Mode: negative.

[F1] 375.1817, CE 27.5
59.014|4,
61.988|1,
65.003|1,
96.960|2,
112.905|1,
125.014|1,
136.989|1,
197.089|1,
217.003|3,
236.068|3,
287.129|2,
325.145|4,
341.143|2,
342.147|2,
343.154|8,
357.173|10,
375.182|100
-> Composition C21H27O6-; not identified further.

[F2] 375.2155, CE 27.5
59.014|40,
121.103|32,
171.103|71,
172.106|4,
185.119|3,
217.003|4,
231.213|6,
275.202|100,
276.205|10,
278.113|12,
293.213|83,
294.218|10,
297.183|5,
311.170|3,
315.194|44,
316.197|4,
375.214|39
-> Mass differences fit C2H4O2 to 315.194. Low-mass fragments fit 171.103 C9H15O3-, 121.103 C9H13-, 59.014 C2H3O2-.

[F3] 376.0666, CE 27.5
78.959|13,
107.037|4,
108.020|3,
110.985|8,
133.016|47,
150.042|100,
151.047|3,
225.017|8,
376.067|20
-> Tentatively COP(=O)(O)OC1C(CO)OC(n2cnc3c(=O)[nH]c(N)nc32)C1O or a related isomer (C11H16N5O8P, [M-H]-). Class: Purine nucleotides. Confidence 0.51.
Candidates for C11H16N5O8P [M-H]-, with the chance of each: COP(=O)(O)OC1C(CO)OC(n2cnc3c(=O)[nH]c(N)nc32)C1O (0.21); COP(=O)(O)OCC1OC(n2cnc3c(=O)[nH]c(N)nc32)C(O)C1O (0.09); none of these (0.70)
Peak assignments: 376.067 precursor; 225.017 C6H10O7P-; 150.042 C5H4N5O-; 110.985 CH4O4P-; 78.959 O3P-

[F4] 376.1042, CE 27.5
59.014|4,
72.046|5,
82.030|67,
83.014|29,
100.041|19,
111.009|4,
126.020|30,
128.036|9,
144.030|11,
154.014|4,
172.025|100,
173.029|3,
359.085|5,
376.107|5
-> Likely CCCc1cc(=O)oc2cc(OCC(=O)NC(CC(=O)O)C(=O)O)ccc12 (C18H19NO8, [M-H]-). Confidence 0.71.
Candidates for C18H19NO8 [M-H]-, with the chance of each: CCCc1cc(=O)oc2cc(OCC(=O)NC(CC(=O)O)C(=O)O)ccc12 (0.71); none of these (0.29)
Peak assignments: 376.107 precursor; 172.025 C6H6NO5- (piece *CC(=O)NC(CC(=O)O)C(=O)O); 154.014 C6H4NO4-; 144.030 C5H6NO4-; 128.036 C5H6NO3-; 126.020 C5H4NO3-; 111.009 C5H3O3-; 100.041 C4H6NO2-; 83.014 C4H3O2-; 82.030 C4H4NO-; 72.046 C3H6NO-

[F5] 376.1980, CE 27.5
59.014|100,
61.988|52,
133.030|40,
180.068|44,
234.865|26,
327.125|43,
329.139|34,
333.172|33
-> Tentative composition C17H30NO8-. Confidence 0.52.
Peak assignments: 180.068 C9H10NO3-; 133.030 C8H5O2-; 59.014 C2H3O2-

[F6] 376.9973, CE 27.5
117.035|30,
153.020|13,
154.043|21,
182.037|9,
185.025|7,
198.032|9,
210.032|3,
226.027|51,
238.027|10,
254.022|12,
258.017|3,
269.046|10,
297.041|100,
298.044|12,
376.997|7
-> Ion C16H9O9S-, likely [M-H]- of C16H10O9S; structure open. Confidence 0.84.
Peak assignments: 376.997 precursor; 297.041 C16H9O6-; 269.046 C15H9O5-; 154.043 C11H6O-•; 117.035 C8H5O-

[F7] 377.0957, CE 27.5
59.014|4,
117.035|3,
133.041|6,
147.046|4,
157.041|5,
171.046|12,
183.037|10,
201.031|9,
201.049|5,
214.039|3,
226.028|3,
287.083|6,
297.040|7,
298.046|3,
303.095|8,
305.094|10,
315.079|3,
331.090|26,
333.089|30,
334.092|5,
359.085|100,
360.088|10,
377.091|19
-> Mass differences fit H2O to 359.085, CH2O2 to 331.090. Low-mass fragments fit 157.041 C9H5N2O-.

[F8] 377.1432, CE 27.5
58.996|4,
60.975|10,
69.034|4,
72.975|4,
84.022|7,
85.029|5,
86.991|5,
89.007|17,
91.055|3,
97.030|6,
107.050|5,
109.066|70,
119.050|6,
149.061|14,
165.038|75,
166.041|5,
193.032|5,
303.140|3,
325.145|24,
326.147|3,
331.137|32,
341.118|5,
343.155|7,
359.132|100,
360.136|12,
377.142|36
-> Tentative composition C20H25O5S-. Confidence 0.60.
Peak assignments: 377.142 precursor; 359.132 C20H23O4S-; 343.155 C20H23O5-; 331.137 C19H23O3S-; 325.145 C20H21O4-; 193.032 C10H9O2S-; 165.038 C9H9OS-; 149.061 C9H9O2-; 119.050 C8H7O-; 109.066 C7H9O-; 107.050 C7H7O-; 97.030 C5H5O2-; 89.007 C3H5OS-; 86.991 C3H3OS-; 85.029 C4H5O2-; 60.975 CHOS-; 58.996 C2H3S-

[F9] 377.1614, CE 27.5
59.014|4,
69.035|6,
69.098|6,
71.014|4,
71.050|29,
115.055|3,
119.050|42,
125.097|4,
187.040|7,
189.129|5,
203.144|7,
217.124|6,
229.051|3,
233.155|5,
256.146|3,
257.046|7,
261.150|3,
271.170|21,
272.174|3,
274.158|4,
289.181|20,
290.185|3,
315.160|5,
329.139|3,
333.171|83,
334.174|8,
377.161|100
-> Tentative composition C20H25O7-. Confidence 0.81.
Peak assignments: 377.161 precursor; 333.171 C19H25O5-; 315.160 C19H23O4-; 289.181 C18H25O3-; 271.170 C18H23O2-; 233.155 C15H21O2-; 217.124 C14H17O2-; 203.144 C14H19O-; 189.129 C13H17O-; 187.040 C11H7O3-; 125.097 C8H13O-; 119.050 C8H7O-; 71.050 C4H7O-; 71.014 C3H3O2-; 69.035 C4H5O-; 59.014 C2H3O2-

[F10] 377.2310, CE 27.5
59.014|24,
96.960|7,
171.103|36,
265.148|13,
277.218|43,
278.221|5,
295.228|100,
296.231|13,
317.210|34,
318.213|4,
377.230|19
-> Mass differences fit C2H4O2 to 317.210. Low-mass fragments fit 171.103 C9H15O3-, 59.014 C2H3O2-.

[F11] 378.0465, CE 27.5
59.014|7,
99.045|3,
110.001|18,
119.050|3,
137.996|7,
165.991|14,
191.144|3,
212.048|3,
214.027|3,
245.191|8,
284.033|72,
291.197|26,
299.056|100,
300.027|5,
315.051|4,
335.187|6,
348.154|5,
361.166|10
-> Low-mass fragments fit 59.014 C2H3O2-. Formula candidates: C16H12NO10-, score 0.84. If right, neutral C16H13NO10, [M-H]-.

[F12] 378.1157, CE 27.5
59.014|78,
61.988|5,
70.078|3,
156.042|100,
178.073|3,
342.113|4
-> Low-mass fragments fit 59.014 C2H3O2-. Formula candidates: C14H24N3O5S2-, score 0.08.

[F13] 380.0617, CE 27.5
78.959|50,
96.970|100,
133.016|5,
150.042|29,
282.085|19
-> Tentative composition C10H15N5O9P-. Confidence 0.57.
Peak assignments: 282.085 C10H12N5O5-; 150.042 C5H4N5O-; 96.970 H2O4P-; 78.959 O3P-

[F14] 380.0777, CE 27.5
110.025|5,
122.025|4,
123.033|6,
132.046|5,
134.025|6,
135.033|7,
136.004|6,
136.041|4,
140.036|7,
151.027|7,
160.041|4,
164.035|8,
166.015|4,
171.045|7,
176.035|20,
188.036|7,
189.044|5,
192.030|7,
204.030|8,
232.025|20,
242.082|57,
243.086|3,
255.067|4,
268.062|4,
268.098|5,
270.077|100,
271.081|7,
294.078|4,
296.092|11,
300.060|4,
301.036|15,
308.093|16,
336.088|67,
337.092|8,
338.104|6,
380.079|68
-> Ion C20H14NO7-, likely [M-H]- of C20H15NO7; structure open.

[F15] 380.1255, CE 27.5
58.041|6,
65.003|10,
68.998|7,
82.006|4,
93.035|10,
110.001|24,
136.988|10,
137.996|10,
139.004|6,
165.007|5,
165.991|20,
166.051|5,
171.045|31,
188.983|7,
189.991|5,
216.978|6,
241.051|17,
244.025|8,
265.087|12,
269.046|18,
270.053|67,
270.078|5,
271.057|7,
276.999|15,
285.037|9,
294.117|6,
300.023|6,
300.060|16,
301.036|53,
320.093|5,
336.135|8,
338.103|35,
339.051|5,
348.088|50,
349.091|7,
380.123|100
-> Mass differences fit CO2 to 336.135. Low-mass fragments fit 93.035 C6H5O-. Possible markers: 93.035 (phenolate).

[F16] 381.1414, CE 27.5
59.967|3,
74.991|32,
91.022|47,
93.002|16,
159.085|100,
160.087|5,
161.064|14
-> Formula candidates: C16H29O6S2-, score 0.49.

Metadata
Source given for the study: Scutellaria barbata
Instrument: Q Exactive
Dataset: Reference metabolome of Scutellaria barbata, several tissues, redundant spectra removed
